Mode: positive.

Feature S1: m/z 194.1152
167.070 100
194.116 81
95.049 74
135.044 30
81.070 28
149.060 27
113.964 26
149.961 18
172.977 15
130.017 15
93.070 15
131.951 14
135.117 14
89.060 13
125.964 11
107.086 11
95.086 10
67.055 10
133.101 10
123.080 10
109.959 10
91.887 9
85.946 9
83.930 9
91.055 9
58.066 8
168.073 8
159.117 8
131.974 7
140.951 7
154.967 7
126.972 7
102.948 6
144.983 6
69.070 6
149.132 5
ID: Reads as inorganic or metal-containing ion. This scan alone may not settle the call. RT 4.9 min.

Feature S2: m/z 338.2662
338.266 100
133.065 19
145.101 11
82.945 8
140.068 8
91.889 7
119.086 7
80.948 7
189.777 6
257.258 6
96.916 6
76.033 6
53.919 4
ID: The ion is C18H37NNaO3+. This ion alone may not settle the call. RT 4.9 min.

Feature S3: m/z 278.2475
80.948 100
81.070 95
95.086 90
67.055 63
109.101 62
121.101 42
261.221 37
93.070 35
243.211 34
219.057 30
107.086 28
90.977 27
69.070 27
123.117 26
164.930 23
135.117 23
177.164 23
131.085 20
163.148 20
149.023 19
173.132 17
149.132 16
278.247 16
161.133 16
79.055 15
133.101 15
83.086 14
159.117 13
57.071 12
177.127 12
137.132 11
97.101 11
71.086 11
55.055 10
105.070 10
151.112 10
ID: Neutral losses: NH3 to 261.221, H2O + NH3 to 243.211. The ion is C18H32NO+. RT 4.9 min.

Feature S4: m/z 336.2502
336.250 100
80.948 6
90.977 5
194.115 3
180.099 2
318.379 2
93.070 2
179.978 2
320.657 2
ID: Best ion formula, uncertain: C18H35NNaO3+. This scan alone may not settle the call. RT 4.9 min.

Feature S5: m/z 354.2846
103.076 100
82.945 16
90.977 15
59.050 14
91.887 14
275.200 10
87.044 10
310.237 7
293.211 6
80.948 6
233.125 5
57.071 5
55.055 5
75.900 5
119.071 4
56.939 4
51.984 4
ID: C17H40NO6+; most likely C17H36O6 as [M+NH4]+. No structure assigned. Likely class: Organooxygen compounds. RT 5.0 min.
Ranked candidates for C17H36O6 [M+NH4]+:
  CCCCCCOCCOCCOCCOCCOCCOC (0.15)
  other (0.85)

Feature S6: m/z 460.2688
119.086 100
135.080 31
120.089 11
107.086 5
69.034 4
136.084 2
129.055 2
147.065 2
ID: Low-mass fragments fit 135.080 C9H11O+, 119.086 C9H11+, 107.086 C8H11+. Candidate ion formulas, none certain: C26H38NO6+ 0.82. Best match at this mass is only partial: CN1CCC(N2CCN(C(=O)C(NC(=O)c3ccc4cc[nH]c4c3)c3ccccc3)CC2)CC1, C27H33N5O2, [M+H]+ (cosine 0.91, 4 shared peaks). RT 5.0 min.

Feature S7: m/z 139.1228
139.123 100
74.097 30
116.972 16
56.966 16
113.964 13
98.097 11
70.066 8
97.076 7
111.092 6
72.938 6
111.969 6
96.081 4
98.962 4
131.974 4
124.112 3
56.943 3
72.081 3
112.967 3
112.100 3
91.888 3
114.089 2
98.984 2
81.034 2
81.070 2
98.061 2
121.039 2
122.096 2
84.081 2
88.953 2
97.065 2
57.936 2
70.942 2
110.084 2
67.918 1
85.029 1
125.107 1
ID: Neutral losses: C2H4 to 111.092, C3H6 to 97.076. Best ion formula, uncertain: C8H15N2+. This spectrum alone may not be enough to confirm it. RT 5.0 min.

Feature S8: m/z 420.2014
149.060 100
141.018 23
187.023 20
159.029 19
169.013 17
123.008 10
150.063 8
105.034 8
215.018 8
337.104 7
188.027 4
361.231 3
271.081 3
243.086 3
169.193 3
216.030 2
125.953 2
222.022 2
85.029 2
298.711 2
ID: Likely 2-[2-[2-(2-benzoyloxyethoxy)ethoxy]ethoxy]ethyl benzoate, O=C(OCCOCCOCCOCCOC(=O)c1ccccc1)c1ccccc1 (C22H26O7, [M+NH4]+). Likely class: Benzene and substituted derivatives. RT 5.0 min.
Ranked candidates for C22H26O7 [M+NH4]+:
  2-[2-[2-(2-benzoyloxyethoxy)ethoxy]ethoxy]ethyl benzoate, O=C(OCCOCCOCCOCCOC(=O)c1ccccc1)c1ccccc1 (0.73)
  other (0.27)

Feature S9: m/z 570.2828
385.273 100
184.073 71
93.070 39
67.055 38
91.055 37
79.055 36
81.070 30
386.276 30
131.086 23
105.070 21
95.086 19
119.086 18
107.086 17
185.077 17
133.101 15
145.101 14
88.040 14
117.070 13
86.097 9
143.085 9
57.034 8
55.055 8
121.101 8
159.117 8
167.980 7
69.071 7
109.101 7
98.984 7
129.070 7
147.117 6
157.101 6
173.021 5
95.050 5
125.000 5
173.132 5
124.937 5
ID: Tentatively the lipid LPS 22:6 (C28H44NO9P, [M+H]+). This scan alone may not settle the call. RT 5.0 min.

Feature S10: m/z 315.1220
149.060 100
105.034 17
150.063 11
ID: Likely Diethylene glycol dibenzoate, O=C(OCCOCCOC(=O)c1ccccc1)c1ccccc1 (C18H18O5, [M+H]+). RT 5.0 min.
Ranked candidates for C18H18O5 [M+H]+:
  Diethylene glycol dibenzoate, O=C(OCCOCCOC(=O)c1ccccc1)c1ccccc1 (0.84)
  other (0.16)

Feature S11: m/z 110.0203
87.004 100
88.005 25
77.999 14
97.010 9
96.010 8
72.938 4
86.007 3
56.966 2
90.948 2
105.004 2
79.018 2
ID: Probably not a sample metabolite as such: magnesium adduct ion, MgC2H4N3O+. RT 5.1 min.

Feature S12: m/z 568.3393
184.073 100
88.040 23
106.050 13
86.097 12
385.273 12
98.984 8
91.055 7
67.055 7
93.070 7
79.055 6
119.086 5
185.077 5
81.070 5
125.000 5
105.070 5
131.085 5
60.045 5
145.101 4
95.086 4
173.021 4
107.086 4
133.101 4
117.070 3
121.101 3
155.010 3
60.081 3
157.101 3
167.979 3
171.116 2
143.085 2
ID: C30H51NO7P+; most likely C30H50NO7P as [M+H]+. No structure assigned. Likely class: Glycerophospholipids. RT 5.1 min.

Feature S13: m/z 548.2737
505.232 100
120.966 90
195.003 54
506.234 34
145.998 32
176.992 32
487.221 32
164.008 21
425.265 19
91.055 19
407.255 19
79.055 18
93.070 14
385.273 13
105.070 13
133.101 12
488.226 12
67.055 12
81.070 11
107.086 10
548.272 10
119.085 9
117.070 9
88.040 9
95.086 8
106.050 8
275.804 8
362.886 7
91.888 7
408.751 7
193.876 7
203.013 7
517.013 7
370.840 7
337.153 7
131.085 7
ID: Likely the lipid LPE 22:6 (C27H44NO7P, [M+Na]+). RT 5.1 min.

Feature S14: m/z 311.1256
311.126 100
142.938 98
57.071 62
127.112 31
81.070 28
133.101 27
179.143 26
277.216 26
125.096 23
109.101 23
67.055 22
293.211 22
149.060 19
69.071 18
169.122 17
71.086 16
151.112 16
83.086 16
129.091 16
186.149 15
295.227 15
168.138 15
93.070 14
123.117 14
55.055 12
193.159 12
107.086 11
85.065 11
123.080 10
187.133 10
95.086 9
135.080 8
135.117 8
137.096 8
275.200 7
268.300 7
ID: Low-mass fragments fit 169.122 C10H17O2+, 151.112 C10H15O+, 133.101 C10H13+, 127.112 C8H15O+, 125.096 C8H13O+, 109.101 C8H13+, 83.086 C6H11+, 81.070 C6H9+. No formula scored well. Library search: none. RT 5.1 min.

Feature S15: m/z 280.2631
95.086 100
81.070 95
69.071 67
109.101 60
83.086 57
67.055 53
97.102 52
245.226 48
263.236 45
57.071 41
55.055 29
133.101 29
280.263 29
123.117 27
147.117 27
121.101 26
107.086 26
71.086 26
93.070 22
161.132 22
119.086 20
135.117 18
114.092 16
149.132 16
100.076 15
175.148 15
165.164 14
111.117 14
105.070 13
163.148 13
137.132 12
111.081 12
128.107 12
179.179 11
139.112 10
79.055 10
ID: Neutral losses: NH3 to 263.236, H2O + NH3 to 245.226. Tentatively the lipid FA 18:2 amide (C18H33NO, [M+H]+). RT 5.1 min.

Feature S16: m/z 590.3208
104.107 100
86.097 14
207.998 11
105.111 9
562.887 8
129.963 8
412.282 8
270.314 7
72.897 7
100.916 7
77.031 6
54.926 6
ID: Tentatively the lipid LPC 22:6 (C30H50NO7P, [M+Na]+). This ion alone may not settle the call. RT 5.1 min.

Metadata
Organism or sample type: Homo sapiens
Mass spectrometer: Q Exactive
Study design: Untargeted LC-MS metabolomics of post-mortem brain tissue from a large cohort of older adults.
Run details: material: brain tissue
Data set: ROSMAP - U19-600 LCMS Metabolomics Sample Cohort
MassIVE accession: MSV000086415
